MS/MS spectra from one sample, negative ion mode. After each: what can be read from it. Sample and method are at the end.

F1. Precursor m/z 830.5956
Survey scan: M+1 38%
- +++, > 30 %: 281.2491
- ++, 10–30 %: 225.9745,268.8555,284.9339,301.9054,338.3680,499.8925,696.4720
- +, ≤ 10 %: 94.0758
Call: Probably PC 36:2, C44H84NO8P, as [M+HCOO]-. Retention time: 17.9 min. CE 25.
Assigned peaks: 281.2491 C18H33O2-

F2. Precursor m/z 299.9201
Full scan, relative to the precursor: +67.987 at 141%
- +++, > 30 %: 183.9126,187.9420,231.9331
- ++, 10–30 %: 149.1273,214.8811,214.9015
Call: Likely inorganic or metal-containing ion. A better scan would help confirm this. Retention time: 17.9 min. CE 25.

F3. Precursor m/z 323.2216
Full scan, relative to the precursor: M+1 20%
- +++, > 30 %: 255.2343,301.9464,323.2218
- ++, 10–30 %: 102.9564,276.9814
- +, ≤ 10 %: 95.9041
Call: Best ion formula, uncertain: C17H32NaO4-. This ion alone may not settle the call. Retention time: 17.9 min. CE 25.
Assigned peaks: 323.2218 C17H32NaO4- (precursor); 255.2343 C16H31O2- (CHNaO2 lost)

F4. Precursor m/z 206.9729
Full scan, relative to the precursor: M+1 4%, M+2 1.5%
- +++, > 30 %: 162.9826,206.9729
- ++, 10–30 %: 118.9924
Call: Likely inorganic or metal-containing ion. A better scan would help confirm this. Retention time: 17.9 min. CE 25.

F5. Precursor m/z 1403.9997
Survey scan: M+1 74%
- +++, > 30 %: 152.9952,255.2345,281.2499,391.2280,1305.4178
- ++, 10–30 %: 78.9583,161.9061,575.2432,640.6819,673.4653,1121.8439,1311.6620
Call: Best ion formula, uncertain: C77H145O17P2-. Retention time: 17.9 min. CE 25.

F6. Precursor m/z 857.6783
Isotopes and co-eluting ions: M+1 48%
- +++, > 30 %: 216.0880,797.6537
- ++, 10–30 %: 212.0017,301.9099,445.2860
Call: Best ion formula, uncertain: C48H94N2O8P-. Retention time: 17.9 min. CE 25.

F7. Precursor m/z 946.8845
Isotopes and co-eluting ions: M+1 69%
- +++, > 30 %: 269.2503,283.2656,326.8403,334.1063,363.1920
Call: Ion formula C60H116NO6-; adduct and structure open. Retention time: 17.9 min. CE 25.

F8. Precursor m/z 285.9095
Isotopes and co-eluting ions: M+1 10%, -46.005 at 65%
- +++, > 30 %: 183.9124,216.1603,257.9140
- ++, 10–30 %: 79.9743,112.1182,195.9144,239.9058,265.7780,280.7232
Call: Likely inorganic or metal-containing ion. Retention time: 17.9 min. CE 25.

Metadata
Source: Homo sapiens
Mass spectrometer: ABI Sciex 6600 TripleTOF
This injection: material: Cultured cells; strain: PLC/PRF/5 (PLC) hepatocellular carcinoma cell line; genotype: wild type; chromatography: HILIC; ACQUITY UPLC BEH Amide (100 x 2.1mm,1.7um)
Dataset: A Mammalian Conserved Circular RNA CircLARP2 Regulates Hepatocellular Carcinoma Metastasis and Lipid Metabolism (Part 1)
